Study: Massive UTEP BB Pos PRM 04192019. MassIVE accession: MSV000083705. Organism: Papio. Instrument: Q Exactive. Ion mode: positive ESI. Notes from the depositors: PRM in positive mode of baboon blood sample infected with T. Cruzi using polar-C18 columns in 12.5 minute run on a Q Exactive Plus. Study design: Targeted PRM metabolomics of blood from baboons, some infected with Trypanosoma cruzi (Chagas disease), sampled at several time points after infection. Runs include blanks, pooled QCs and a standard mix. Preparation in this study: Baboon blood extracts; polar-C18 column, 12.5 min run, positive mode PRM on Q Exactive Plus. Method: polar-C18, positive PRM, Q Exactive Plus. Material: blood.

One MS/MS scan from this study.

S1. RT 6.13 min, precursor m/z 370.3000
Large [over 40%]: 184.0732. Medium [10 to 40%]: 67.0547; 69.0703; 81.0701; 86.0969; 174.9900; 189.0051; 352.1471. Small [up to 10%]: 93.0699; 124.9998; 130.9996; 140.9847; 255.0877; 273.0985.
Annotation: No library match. No formula scored well. Small ions: 93.0699 C7H9+, 86.0969 C5H12N+, 81.0701 C6H9+, 69.0703 C5H9+, 67.0547 C5H7+.
